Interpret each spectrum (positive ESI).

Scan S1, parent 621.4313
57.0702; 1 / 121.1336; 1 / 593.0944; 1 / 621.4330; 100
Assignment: Tentative composition C34H62NaO8+. This ion alone may not settle the call. Retention 1062 s.

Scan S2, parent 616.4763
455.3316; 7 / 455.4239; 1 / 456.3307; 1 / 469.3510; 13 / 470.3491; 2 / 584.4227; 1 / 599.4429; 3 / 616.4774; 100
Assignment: Tentative composition C34H66NO8+. (p = 0.80). Retention 1063 s.
Assigned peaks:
  455.4239 C32H55O+
  456.3307 C25H46NO6+
  469.3510 C27H49O6+
  616.4774 precursor

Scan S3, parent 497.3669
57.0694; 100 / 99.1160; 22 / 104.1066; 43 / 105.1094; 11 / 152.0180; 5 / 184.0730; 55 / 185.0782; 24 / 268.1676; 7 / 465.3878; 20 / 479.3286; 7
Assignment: No annotation. Retention 1065 s.

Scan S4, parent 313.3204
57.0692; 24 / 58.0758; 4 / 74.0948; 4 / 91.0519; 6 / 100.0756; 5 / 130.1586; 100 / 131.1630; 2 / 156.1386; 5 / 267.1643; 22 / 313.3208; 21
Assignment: Formula candidates: C19H41N2O+ (score 0.57, explains 48%). The first would be C19H40N2O as [M+H]+. If C19H41N2O+: peaks explained: 156.1386 C9H18NO+, 130.1586 C8H20N+, 100.0756 C5H10NO+, 57.0692 C4H9+. Retention 1065 s.

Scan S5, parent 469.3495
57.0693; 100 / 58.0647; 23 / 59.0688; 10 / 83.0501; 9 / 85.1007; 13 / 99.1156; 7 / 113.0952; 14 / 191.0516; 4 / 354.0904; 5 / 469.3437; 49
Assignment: Unknown. Retention 1065 s.

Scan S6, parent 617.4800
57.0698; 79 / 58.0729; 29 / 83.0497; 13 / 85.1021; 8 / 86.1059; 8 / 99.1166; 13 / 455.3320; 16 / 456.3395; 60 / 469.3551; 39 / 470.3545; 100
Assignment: Tentative composition C34H66NO8+. The selected precursor is its M+1 isotope peak. Retention 1065 s.

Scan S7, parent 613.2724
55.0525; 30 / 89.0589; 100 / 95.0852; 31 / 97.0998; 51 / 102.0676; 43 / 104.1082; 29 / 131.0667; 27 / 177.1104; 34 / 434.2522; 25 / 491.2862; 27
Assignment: Unknown. Retention 1066 s.

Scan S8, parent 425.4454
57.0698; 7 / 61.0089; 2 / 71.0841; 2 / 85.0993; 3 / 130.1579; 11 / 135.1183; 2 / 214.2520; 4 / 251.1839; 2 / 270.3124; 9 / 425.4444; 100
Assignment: Tentative composition C27H57N2O+. Retention 1067 s.

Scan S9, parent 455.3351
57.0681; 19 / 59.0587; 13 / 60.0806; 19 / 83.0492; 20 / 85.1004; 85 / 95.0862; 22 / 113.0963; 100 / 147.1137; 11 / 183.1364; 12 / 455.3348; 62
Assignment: Tentative composition C26H47O6+. (p = 0.74). Retention 1067 s.
Assigned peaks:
  83.0492 C5H7O+
  85.1004 C6H13+
  113.0963 C7H13O+
  183.1364 C11H19O2+
  455.3348 precursor

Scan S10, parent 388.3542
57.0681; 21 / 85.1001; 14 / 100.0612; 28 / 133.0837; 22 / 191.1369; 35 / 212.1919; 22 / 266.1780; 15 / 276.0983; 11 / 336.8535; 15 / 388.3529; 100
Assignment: Tentative composition C24H47NNaO+. This ion alone may not settle the call. Some main peaks are unassigned, so the spectrum may be mixed. Retention 1068 s.

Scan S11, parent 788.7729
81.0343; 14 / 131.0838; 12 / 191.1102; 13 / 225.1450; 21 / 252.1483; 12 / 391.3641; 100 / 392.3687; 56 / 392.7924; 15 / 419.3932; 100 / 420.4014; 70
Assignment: No confident match or formula. Retention 1068 s.

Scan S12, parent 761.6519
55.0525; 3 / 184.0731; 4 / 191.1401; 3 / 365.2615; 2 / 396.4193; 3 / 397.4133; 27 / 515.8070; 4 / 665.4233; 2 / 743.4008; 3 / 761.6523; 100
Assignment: C43H90N2O6P+; most likely C43H89N2O6P as [M+H]+. No structure assigned. (p = 0.75). Retention 1068 s.
Assigned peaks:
  184.0731 C5H15NO4P+
  396.4193 C26H54NO+
  397.4133 C25H53N2O+
  761.6523 precursor

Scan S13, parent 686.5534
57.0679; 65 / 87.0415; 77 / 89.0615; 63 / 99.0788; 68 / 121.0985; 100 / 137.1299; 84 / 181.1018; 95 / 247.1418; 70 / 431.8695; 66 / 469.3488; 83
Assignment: The ion is C39H76NO8+. A better scan would help confirm this. Some main peaks are unassigned, so the spectrum may be mixed. Retention 1070 s.

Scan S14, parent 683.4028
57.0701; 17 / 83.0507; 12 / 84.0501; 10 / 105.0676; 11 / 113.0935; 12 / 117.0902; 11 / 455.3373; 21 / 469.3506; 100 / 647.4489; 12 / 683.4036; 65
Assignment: Not annotated. Retention 1071 s.

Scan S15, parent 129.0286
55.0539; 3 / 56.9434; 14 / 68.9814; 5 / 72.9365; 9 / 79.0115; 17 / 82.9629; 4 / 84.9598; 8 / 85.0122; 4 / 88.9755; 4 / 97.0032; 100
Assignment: Reads as inorganic or metal-containing ion. A better scan would help confirm this. (p = 0.71). Retention 1072 s.

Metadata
Organism or sample type: Mus musculus
Acquired on: 6545 Q-TOF LC/MS
Sample metadata: material: bronchoalveolar lavage fluid; health: ARDS model; extract: chloroform-methanol-water (1:3:1); latitude and longitude as deposited: 40.00 N, 83.02 W; treatment: sham (no EV treatment)
Data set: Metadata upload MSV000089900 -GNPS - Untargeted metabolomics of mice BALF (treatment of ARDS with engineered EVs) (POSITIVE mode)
